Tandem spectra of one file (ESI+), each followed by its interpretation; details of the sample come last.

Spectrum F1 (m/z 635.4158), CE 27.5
Medium (5-30%):
67.054 [C5H7+], 69.070 [C5H9+], 85.028 [C4H5O2+], 123.117 [C9H15+], 145.101 [C11H13+], 147.117 [C11H15+], 149.132 [C11H17+], 159.117 [C12H15+], 161.132 [C12H17+], 163.148 [C12H19+], 173.132 [C13H17+], 175.148 [C13H19+], 189.164 [C14H21+], 441.372 [C30H49O2+]
Tall (above 30% of base peak):
81.070 [C6H9+], 93.070 [C7H9+], 95.013 [C5H3O2+], 95.085 [C7H11+], 105.070 [C8H9+], 107.085 [C8H11+], 109.101 [C8H13+], 119.085 [C9H11+], 121.101 [C9H13+], 133.101 [C10H13+], 135.117 [C10H15+], 141.018 [C6H5O4+], 203.179 [C15H23+], 423.362 [C30H47O+]
Interpretation: Likely formula C36H58O9 ([M+H]+, ion C36H59O9+).
Possible structures for C36H58O9 [M+H]+ (probability): 0.17 soyasapogenol B 3-O-beta-glucuronide, CC1(C)CC(O)C2(C)CCC3(C)C(=CCC4C5(C)CCC(OC6OC(C(=O)O)C(O)C(O)C6O)C(C)(CO)C5CCC43C)C2C1; 0.83 something else

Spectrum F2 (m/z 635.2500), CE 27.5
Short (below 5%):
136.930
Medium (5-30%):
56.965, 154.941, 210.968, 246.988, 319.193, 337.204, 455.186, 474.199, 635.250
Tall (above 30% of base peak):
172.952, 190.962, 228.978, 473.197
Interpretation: Losses from the precursor: C6H10O5 to 473.197, C6H12O6 to 455.186. Ranked ion formulas (unconfirmed): C30H44NaO11S+, score 0.09. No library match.

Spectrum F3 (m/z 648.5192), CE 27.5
Medium (5-30%):
57.033 [C3H5O+], 69.070 [C5H9+], 83.085 [C6H11+], 95.049 [C6H7O+], 109.101 [C8H13+], 117.069 [C9H9+], 121.101 [C9H13+], 131.085 [C10H11+], 133.101 [C10H13+], 145.101 [C11H13+], 147.117 [C11H15+], 159.117 [C12H15+], 259.206 [C18H27O+], 333.241, 335.259 [C21H35O3+], 337.274 [C21H37O3+], 567.644, 613.477
Tall (above 30% of base peak):
55.055 [C4H7+], 67.054 [C5H7+], 79.054 [C6H7+], 81.070 [C6H9+], 91.054 [C7H7+], 93.070 [C7H9+], 95.085 [C7H11+], 105.070 [C8H9+], 107.086 [C8H11+], 119.085 [C9H11+]
Interpretation: Ion formula probably C39H70NO6+.

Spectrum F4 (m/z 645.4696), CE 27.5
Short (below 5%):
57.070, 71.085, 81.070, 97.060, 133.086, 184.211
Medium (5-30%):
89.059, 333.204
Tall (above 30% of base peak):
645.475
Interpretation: Fragments with one fitting formula: 133.086 C6H13O3+, 89.059 C4H9O2+, 81.070 C6H9+, 71.085 C5H11+, 57.070 C4H9+. Formula: undetermined. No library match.

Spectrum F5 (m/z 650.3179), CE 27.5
Medium (5-30%):
122.060 [C7H8NO+], 136.076 [C8H10NO+], 140.070 [C7H10NO2+], 146.060 [C9H8NO+], 164.070 [C9H10NO2+], 176.070 [C10H10NO2+], 238.109 [C13H12N5+], 239.118 [C15H15N2O+], 251.117 [C16H15N2O+], 263.117 [C17H15N2O+], 265.133 [C17H17N2O+], 280.118, 298.130 [C15H16N5O2+], 310.130 [C16H16N5O2+], 321.122 [C19H17N2O3+], 338.125 [C17H16N5O3+], 369.144 [C20H21N2O5+], 371.160 [C20H23N2O5+], 460.186 [C26H26N3O5+], 478.196 [C26H28N3O6+], 510.222 [C27H32N3O7+], 633.292 [C34H41N4O8+ loss of NH3]
Tall (above 30% of base peak):
279.112 [C17H15N2O2+], 297.123 [C17H17N2O3+], 309.123 [C18H17N2O3+], 337.118 [C19H17N2O4+], 339.133 [C19H19N2O4+], 601.265 [C33H37N4O7+ loss of CH7NO]
Interpretation: Ion formula probably C34H44N5O8+.

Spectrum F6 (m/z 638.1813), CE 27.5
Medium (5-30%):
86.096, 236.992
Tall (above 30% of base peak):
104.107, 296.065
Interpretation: Fragments with one fitting formula: 104.107 C5H14NO+, 86.096 C5H12N+. Formula: undetermined. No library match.

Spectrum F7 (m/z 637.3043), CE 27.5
Medium (5-30%):
55.054 [C4H7+], 65.039 [C5H5+], 91.054 [C7H7+], 98.984 [H4O4P+], 105.070 [C8H9+], 119.086 [C9H11+], 132.094, 141.070 [C11H9+], 151.015 [C4H8O4P+], 159.080 [C11H11O+], 163.015 [C5H8O4P+], 175.015 [C6H8O4P+], 227.047 [C10H12O4P+], 239.046 [C11H12O4P+], 393.085 [C15H23O8P2+], 469.118 [C21H27O8P2+], 525.182, 582.247
Tall (above 30% of base peak):
57.070 [C4H9+], 83.049 [C5H7O+], 147.117 [C11H15+], 337.023 [C11H15O8P2+], 581.242 [C29H43O8P2+ loss of C4H8], 637.304 [C33H51O8P2+ precursor]
Interpretation: Ion formula probably C33H51O8P2+.
Possible structures for C33H50O8P2 [M+H]+ (probability): 0.49 CC(C)(C)c1ccc(OP2(=O)OCC3(CO2)COP(=O)(Oc2ccc(C(C)(C)C)cc2C(C)(C)C)OC3)c(C(C)(C)C)c1; 0.51 something else

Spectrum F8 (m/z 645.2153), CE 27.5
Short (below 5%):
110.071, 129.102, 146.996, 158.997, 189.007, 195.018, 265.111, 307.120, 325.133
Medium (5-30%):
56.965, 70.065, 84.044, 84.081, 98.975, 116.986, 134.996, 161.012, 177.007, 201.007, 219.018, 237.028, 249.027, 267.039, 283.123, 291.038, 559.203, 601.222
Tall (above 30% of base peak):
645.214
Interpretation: Fragments with one fitting formula: 129.102 C6H13N2O+, 110.071 C5H8N3+, 84.081 C5H10N+, 84.044 C4H6NO+, 70.065 C4H8N+. Formula: undetermined. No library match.

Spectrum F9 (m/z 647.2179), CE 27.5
Short (below 5%):
83.049 [C5H7O+], 99.044 [C5H7O2+], 103.039 [C4H7O3+]
Medium (5-30%):
85.028 [C4H5O2+]
Tall (above 30% of base peak):
97.028 [C5H5O2+], 127.039 [C6H7O3+]
Interpretation: Ion formula probably C28H39O17+.

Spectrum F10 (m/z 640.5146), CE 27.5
Medium (5-30%):
83.085 [C6H11+], 129.070 [C10H9+], 143.086 [C11H11+]
Tall (above 30% of base peak):
55.055 [C4H7+], 57.034 [C3H5O+], 57.070 [C4H9+], 67.054 [C5H7+], 69.070 [C5H9+], 71.085 [C5H11+], 79.054 [C6H7+], 81.070 [C6H9+], 85.101 [C6H13+], 91.054 [C7H7+], 93.070 [C7H9+], 95.085 [C7H11+], 105.070 [C8H9+], 107.086 [C8H11+], 117.070 [C9H9+], 119.085 [C9H11+], 131.085 [C10H11+], 145.101 [C11H13+], 159.116 [C12H15+], 185.132 [C14H17+], 257.190 [C18H25O+], 275.200 [C18H27O2+], 313.273 [C19H37O3+], 349.235, 587.468 [C37H63O5+ loss of 2 H2O + NH3]
Interpretation: Likely formula C37H66O7 ([M+NH4]+, ion C37H70NO7+).

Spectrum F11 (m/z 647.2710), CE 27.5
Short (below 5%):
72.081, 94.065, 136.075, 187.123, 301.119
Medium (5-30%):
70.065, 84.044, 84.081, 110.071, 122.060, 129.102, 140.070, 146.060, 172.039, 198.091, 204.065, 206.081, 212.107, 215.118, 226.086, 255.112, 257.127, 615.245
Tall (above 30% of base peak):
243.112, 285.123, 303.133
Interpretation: Fragments with one fitting formula: 140.070 C7H10NO2+, 129.102 C6H13N2O+, 122.060 C7H8NO+, 110.071 C5H8N3+, 84.081 C5H10N+, 84.044 C4H6NO+, 70.065 C4H8N+. Formula: undetermined. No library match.

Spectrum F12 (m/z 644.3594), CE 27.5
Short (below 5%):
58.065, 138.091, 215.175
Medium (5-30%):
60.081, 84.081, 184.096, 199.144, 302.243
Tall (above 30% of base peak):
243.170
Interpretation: Fragments with one fitting formula: 84.081 C5H10N+, 60.081 C3H10N+. Formula: undetermined. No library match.

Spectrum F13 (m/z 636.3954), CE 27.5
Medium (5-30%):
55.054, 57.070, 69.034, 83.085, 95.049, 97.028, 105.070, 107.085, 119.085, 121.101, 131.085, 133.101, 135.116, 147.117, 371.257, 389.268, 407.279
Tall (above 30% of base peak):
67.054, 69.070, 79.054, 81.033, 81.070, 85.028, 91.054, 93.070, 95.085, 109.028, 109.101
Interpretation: Ranked ion formulas (unconfirmed): C31H58NO12+, score 0.69. If right, neutral C31H54O12, [M+NH4]+. Under C31H58NO12+: main product ions: 147.117 C11H15+, 135.116 C10H15+, 133.101 C10H13+, 131.085 C10H11+, 121.101 C9H13+, 119.085 C9H11+, 109.101 C8H13+, 109.028 C6H5O2+, 107.085 C8H11+, 105.070 C8H9+, 97.028 C5H5O2+, 95.085 C7H11+, 95.049 C6H7O+, 93.070 C7H9+, 91.054 C7H7+, 85.028 C4H5O2+, 83.085 C6H11+, 81.070 C6H9+, 81.033 C5H5O+, 79.054 C6H7+, 69.070 C5H9+, 69.034 C4H5O+, 67.054 C5H7+, 57.070 C4H9+, 55.054 C4H7+. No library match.

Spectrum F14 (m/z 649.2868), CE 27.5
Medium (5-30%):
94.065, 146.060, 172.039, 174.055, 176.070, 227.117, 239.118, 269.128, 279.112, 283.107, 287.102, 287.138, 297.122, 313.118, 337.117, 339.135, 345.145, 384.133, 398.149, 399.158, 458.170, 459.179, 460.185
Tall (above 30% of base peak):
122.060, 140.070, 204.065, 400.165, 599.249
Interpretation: Fragments with one fitting formula: 140.070 C7H10NO2+, 122.060 C7H8NO+, 94.065 C6H8N+. Formula: undetermined. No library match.

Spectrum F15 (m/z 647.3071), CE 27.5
Medium (5-30%):
124.076 [C7H10NO+], 136.076 [C8H10NO+], 152.070 [C8H10NO2+], 164.070 [C9H10NO2+], 166.086 [C9H12NO2+], 176.070 [C10H10NO2+], 204.065 [C11H10NO3+], 239.117 [C15H15N2O+], 251.117 [C16H15N2O+], 265.133 [C17H17N2O+], 267.112 [C16H15N2O2+], 280.119 [C14H18NO5+], 298.129, 310.129 [C15H20NO6+], 337.118 [C19H17N2O4+], 338.125 [C19H18N2O4+•], 371.160 [C20H23N2O5+], 460.185 [C26H26N3O5+], 462.201 [C26H28N3O5+], 492.213 [C27H30N3O6+], 494.227 [C27H32N3O6+], 524.238 [C28H34N3O7+], 617.295 [C34H41N4O7+ loss of CH2O]
Tall (above 30% of base peak):
279.112 [C17H15N2O2+], 297.123 [C17H17N2O3+], 309.122 [C18H17N2O3+], 339.133 [C19H19N2O4+], 585.270 [C33H37N4O6+ loss of C2H6O2]
Interpretation: Ion formula probably C35H43N4O8+. Class: Tetrapyrroles and derivatives.

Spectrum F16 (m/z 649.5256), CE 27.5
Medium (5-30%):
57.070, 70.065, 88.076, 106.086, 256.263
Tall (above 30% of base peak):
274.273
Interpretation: Fragments with one fitting formula: 106.086 C4H12NO2+, 88.076 C4H10NO+, 70.065 C4H8N+, 57.070 C4H9+. Ranked ion formulas (unconfirmed): C37H69N4O5+, score 0.31. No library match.

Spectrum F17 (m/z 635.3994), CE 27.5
Medium (5-30%):
55.055 [C4H7+], 57.070 [C4H9+], 67.054 [C5H7+], 69.034 [C4H5O+], 69.070 [C5H9+], 79.054 [C6H7+], 81.033 [C5H5O+], 83.085 [C6H11+], 97.028 [C5H5O2+], 109.028 [C6H5O2+], 121.101 [C9H13+], 123.117 [C9H15+], 135.117 [C10H15+], 163.147 [C12H19+], 275.272 [C20H35+], 307.102 [C12H19O9+]
Tall (above 30% of base peak):
81.070 [C6H9+], 85.028 [C4H5O2+], 93.070 [C7H9+], 95.085 [C7H11+], 99.044 [C5H7O2+], 103.039 [C4H7O3+], 107.085 [C8H11+], 109.101 [C8H13+], 127.039 [C6H7O3+], 145.049 [C6H9O4+], 149.133 [C11H17+], 163.060 [C6H11O5+]
Interpretation: Likely formula C32H58O12 ([M+H]+, ion C32H59O12+).

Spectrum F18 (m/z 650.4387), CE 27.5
Short (below 5%):
71.073
Medium (5-30%):
60.081 [C3H10N+], 650.438 [C33H65NO9P+ precursor]
Tall (above 30% of base peak):
86.096 [C5H12N+], 125.000 [C2H6O4P+], 184.073 [C5H15NO4P+]
Interpretation: Probably PC 25:1;O, C33H65NO9P, as [M]+.

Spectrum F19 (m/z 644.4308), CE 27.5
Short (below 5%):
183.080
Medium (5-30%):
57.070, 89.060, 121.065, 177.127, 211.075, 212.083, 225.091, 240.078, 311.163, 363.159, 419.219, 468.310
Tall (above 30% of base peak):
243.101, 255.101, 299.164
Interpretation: Ranked ion formulas (unconfirmed): C41H58NO5+, score 0.58. Under C41H58NO5+: fragments: 468.310 C29H42NO4+, 363.159 C23H23O4+, 311.163 C20H23O3+, 299.164 C19H23O3+, 255.101 C16H15O3+, 243.101 C15H15O3+, 225.091 C15H13O2+, 211.075 C14H11O2+, 183.080 C13H11O+, 177.127 C12H17O+, 121.065 C8H9O+, 57.070 C4H9+. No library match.

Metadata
Source given for the study: Glycine max
MS platform: Q Exactive
Title: Reference metabolome of Glycine max, several tissues, redundant spectra removed
